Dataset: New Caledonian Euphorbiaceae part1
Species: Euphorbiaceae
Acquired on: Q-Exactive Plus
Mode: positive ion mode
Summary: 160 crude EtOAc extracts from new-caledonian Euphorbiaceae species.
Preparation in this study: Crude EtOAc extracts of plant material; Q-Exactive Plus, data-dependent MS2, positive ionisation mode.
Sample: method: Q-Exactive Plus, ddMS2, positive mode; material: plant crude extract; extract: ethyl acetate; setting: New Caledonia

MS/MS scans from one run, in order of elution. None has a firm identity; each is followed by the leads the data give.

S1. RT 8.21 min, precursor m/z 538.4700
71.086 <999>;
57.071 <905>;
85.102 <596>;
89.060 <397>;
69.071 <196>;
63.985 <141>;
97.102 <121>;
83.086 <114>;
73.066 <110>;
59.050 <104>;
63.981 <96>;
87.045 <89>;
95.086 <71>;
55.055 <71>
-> Low-mass fragments fit 95.086 C7H11+, 89.060 C4H9O2+, 87.045 C4H7O2+, 85.102 C6H13+, 83.086 C6H11+, 71.086 C5H11+. Formula: undetermined. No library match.

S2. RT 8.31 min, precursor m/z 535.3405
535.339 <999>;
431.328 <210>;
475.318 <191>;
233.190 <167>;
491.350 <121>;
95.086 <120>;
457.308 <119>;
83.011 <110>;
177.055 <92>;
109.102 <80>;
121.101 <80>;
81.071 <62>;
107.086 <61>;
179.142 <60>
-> Low-mass fragments fit 109.102 C8H13+, 107.086 C8H11+, 95.086 C7H11+, 81.071 C6H9+. Formula: undetermined. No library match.

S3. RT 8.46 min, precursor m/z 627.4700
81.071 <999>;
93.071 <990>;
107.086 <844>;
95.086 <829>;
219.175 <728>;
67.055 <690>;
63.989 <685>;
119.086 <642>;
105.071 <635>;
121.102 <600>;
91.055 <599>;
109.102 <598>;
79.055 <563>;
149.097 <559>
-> Low-mass fragments fit 149.097 C10H13O+, 119.086 C9H11+, 109.102 C8H13+, 107.086 C8H11+, 105.071 C8H9+, 95.086 C7H11+, 91.055 C7H7+. Formula: undetermined. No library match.

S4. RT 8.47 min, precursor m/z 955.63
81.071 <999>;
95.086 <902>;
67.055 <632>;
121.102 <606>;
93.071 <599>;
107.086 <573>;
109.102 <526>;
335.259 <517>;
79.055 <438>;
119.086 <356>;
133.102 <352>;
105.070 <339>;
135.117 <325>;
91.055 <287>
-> Low-mass fragments fit 135.117 C10H15+, 119.086 C9H11+, 109.102 C8H13+, 107.086 C8H11+, 105.070 C8H9+, 95.086 C7H11+, 93.071 C7H9+, 91.055 C7H7+. Formula: undetermined. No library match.

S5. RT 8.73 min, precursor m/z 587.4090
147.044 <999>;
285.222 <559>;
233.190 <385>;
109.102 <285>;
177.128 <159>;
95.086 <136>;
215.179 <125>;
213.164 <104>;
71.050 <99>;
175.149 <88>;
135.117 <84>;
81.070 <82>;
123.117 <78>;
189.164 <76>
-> Low-mass fragments fit 135.117 C10H15+, 123.117 C9H15+, 109.102 C8H13+, 95.086 C7H11+, 81.070 C6H9+. Formula: undetermined. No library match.

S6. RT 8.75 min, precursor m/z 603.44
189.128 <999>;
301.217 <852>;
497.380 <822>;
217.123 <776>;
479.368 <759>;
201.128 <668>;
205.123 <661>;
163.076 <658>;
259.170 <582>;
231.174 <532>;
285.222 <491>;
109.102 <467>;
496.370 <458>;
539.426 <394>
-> Low-mass fragments fit 109.102 C8H13+. Formula: undetermined. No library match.

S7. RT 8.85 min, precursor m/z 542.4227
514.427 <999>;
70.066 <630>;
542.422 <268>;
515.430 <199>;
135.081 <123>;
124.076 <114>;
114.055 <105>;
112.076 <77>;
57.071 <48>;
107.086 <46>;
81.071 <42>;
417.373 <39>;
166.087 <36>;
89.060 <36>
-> Low-mass fragments fit 135.081 C9H11O+, 124.076 C7H10NO+, 114.055 C5H8NO2+, 112.076 C6H10NO+. Formula: undetermined. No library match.

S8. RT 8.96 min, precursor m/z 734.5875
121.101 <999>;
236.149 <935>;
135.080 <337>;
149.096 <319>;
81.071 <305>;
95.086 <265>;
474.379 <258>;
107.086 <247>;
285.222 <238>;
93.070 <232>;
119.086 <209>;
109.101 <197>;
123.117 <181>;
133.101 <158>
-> Low-mass fragments fit 149.096 C10H13O+, 135.080 C9H11O+, 123.117 C9H15+, 119.086 C9H11+, 109.101 C8H13+, 107.086 C8H11+, 95.086 C7H11+, 93.070 C7H9+, 81.071 C6H9+. Formula: undetermined. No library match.

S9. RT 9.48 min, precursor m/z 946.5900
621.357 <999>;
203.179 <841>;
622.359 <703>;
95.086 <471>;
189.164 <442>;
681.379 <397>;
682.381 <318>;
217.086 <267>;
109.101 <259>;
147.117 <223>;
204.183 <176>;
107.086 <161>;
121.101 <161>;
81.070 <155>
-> Low-mass fragments fit 147.117 C11H15+, 109.101 C8H13+, 107.086 C8H11+, 95.086 C7H11+, 81.070 C6H9+. Formula: undetermined. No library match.

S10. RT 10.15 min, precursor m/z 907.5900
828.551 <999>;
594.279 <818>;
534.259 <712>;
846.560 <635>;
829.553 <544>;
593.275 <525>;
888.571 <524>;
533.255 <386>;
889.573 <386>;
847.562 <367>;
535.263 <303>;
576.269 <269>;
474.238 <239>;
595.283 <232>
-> Formula: undetermined. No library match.

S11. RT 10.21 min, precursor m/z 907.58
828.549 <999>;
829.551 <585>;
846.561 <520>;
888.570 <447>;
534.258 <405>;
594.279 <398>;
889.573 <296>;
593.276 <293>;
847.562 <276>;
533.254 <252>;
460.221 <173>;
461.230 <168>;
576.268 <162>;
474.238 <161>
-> Formula: undetermined. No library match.

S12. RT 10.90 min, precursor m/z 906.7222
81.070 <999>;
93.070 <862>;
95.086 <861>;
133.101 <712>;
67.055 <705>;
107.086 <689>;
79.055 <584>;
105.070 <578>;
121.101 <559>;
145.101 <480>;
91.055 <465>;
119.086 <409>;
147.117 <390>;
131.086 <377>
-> Low-mass fragments fit 147.117 C11H15+, 145.101 C11H13+, 131.086 C10H11+, 119.086 C9H11+, 107.086 C8H11+, 105.070 C8H9+, 95.086 C7H11+, 93.070 C7H9+, 91.055 C7H7+, 81.070 C6H9+, 79.055 C6H7+, 67.055 C5H7+. Formula: undetermined. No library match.
